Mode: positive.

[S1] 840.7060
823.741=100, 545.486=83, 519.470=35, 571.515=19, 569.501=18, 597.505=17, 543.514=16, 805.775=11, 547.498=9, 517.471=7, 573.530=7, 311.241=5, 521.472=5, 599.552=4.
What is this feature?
Ion formula probably C53H94NO6+. Some main peaks are unassigned, so the spectrum may be mixed. It comes off at 26.1 min.

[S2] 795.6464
541.483=100 C33H65O5+, 569.493=61 C38H65O3+, 515.463=12, 519.500=10, 567.507=9, 513.430=8 C34H57O3+, 595.536=7, 547.509=7 C36H67O3+, 542.375=5, 543.460=4, 597.531=4, 570.493=2.
Best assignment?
Ion C49H88NaO6+, likely [M+Na]+ of C49H88O6; structure open. This scan alone may not settle the call. It comes off at 26.2 min.

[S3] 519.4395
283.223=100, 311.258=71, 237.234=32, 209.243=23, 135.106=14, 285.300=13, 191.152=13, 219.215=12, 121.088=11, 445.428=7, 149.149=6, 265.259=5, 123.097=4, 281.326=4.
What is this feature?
Ion formula probably C33H59O4+. Some main peaks are unassigned, so the spectrum may be mixed. It comes off at 26.3 min.

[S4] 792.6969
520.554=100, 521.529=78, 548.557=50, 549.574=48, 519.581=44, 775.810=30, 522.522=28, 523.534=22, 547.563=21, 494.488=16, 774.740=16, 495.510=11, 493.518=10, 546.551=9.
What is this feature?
Ion formula probably C49H92NO6+. The selected precursor is its M+2 isotope peak. It comes off at 26.3 min.

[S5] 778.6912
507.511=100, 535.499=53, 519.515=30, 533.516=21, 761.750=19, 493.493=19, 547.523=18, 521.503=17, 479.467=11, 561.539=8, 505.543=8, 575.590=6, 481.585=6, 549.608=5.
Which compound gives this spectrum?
The ion is C48H92NO6+. This scan alone may not settle the call. It comes off at 26.4 min.

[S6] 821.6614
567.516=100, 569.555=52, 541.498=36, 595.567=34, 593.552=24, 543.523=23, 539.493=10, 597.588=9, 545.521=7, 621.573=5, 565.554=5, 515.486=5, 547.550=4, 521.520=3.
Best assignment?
The ion is C51H90NaO6+. This scan alone may not settle the call. It comes off at 26.5 min.

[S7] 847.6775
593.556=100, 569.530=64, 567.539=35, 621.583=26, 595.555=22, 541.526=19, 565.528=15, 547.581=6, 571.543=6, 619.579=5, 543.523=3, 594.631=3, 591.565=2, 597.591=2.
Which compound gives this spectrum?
Ion formula probably C53H92NaO6+. This scan alone may not settle the call. It comes off at 26.5 min.

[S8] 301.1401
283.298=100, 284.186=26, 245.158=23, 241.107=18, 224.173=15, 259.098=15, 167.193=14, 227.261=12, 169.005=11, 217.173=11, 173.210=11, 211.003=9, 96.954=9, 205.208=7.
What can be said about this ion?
Ion formula probably C16H22NaO4+. This scan alone may not settle the call. Some main peaks are unassigned, so the spectrum may be mixed. It comes off at 26.5 min.

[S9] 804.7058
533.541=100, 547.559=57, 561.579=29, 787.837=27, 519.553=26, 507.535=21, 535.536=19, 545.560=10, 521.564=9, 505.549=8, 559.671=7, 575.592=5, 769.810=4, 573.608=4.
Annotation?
The ion is C50H94NO6+. This scan alone may not settle the call. It comes off at 26.6 min.

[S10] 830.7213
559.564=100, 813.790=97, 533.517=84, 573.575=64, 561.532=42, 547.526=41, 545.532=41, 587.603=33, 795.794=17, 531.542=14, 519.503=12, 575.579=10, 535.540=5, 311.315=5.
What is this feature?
Ion formula probably C52H96NO6+. It comes off at 26.6 min.

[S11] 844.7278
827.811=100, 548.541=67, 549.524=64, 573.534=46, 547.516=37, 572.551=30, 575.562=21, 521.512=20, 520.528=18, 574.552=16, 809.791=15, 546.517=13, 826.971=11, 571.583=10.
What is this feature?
The ion is C53H96NO6+. The selected precursor is its M+2 isotope peak. It comes off at 26.6 min.

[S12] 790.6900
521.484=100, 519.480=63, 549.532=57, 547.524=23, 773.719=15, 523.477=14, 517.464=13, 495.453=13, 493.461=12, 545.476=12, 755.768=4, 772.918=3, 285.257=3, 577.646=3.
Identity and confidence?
Ion formula probably C49H92NO6+. It comes off at 26.6 min.

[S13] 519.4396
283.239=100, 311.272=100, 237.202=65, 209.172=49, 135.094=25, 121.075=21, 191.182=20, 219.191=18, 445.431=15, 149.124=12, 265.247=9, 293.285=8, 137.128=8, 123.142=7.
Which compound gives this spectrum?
The ion is C33H59O4+. This scan alone may not settle the call. Some main peaks are unassigned, so the spectrum may be mixed. It comes off at 26.8 min.

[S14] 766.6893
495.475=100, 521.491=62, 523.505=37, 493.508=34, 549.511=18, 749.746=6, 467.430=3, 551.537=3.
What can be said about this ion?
Ion formula probably C47H92NO6+. It comes off at 26.8 min.

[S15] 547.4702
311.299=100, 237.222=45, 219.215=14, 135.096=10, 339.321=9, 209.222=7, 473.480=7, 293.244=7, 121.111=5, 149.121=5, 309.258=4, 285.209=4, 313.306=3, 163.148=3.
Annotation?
Ion formula probably C35H63O4+. This scan alone may not settle the call. Some main peaks are unassigned, so the spectrum may be mixed. It comes off at 26.8 min.

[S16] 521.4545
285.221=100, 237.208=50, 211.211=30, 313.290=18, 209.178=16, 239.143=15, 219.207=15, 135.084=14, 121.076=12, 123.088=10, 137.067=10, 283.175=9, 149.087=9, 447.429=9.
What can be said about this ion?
The ion is C33H61O4+. This scan alone may not settle the call. It comes off at 26.8 min.

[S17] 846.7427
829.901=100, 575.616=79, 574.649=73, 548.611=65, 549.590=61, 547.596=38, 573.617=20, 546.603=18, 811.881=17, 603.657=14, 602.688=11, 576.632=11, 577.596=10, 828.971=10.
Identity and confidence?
Ion formula probably C53H98NO6+. The selected precursor is its M+2 isotope peak. It comes off at 26.8 min.

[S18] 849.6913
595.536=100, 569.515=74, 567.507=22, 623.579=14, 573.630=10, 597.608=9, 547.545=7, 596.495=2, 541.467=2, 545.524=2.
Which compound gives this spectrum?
Ion formula probably C53H94NaO6+. This scan alone may not settle the call. It comes off at 26.8 min.

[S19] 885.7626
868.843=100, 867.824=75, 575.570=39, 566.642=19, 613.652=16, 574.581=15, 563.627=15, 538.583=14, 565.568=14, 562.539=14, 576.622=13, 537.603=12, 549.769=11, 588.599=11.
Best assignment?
Ion formula probably C55H101N2O6+. Another ion of the same compound would help confirm this. It comes off at 26.9 min.

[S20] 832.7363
561.512=100 C36H67NO3+•, 547.509=71 C36H67O3+, 815.748=38, 535.511=28, 533.510=28, 573.506=16, 589.556=13 C39H73O3+, 575.558=13, 563.508=5, 601.559=5, 545.528=4 C37H69O2+, 797.736=4, 519.481=3, 562.257=2.
What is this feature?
Ion formula probably C52H98NO6+. It comes off at 27.0 min.

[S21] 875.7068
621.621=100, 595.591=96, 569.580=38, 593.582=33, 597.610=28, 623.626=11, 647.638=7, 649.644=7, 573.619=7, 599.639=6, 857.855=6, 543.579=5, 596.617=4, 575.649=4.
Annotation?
The ion is C55H96NaO6+. This scan alone may not settle the call. It comes off at 27.0 min.

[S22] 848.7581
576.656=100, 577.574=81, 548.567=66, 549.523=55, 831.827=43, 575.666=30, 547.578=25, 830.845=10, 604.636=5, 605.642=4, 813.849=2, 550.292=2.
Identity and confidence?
The ion is C53H100NO6+. The selected precursor is its M+2 isotope peak. It comes off at 27.2 min.

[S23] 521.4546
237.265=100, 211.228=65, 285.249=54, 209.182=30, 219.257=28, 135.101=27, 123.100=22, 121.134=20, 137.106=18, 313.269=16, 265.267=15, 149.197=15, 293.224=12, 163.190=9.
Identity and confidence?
Ion formula probably C33H61O4+. This scan alone may not settle the call. Some main peaks are unassigned, so the spectrum may be mixed. It comes off at 27.3 min.

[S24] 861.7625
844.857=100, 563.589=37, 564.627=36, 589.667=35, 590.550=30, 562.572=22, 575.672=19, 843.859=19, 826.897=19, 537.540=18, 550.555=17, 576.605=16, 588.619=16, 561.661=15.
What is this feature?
Ion formula probably C53H101N2O6+. Another ion of the same compound would help confirm this. It comes off at 27.3 min.

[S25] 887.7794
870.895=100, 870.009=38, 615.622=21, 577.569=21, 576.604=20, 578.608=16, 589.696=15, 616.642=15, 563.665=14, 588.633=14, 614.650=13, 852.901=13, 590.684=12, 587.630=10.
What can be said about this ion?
The ion is C55H103N2O6+. Another ion of the same compound would help confirm this. It comes off at 27.3 min.

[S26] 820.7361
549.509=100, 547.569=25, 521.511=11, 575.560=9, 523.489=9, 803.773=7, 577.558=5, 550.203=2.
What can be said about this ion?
The ion is C51H98NO6+. This scan alone may not settle the call. It comes off at 27.4 min.

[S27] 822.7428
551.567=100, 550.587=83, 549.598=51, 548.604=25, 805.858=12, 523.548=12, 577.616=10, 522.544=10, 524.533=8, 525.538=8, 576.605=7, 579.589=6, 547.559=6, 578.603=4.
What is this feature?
The ion is C51H98NO6+. The selected precursor is its M+2 isotope peak. It comes off at 27.4 min.

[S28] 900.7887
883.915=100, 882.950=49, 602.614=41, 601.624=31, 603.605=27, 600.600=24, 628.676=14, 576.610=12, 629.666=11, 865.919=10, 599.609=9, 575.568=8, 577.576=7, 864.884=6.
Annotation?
Ion formula probably C57H104NO6+. The selected precursor is its M+2 isotope peak. It comes off at 27.4 min.

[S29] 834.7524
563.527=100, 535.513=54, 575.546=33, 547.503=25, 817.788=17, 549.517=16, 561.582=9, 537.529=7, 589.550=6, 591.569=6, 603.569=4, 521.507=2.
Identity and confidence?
Ion formula probably C52H100NO6+. This scan alone may not settle the call. It comes off at 27.4 min.

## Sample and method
Sample origin: Homo sapiens
Mass spectrometer: LTQ Orbitrap Velos
Run details: method: lipidomics LC-MS/MS positive mode, LTQ Orbitrap Velos; extract: chloroform/methanol lipid phase (MPLEx); treatment: mock infection (no virus); material: hepatocarcinoma cell line cells; time: 72 h
Dataset: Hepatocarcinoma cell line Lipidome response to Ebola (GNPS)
Tags: omics, lipidomics, Ebola
Repository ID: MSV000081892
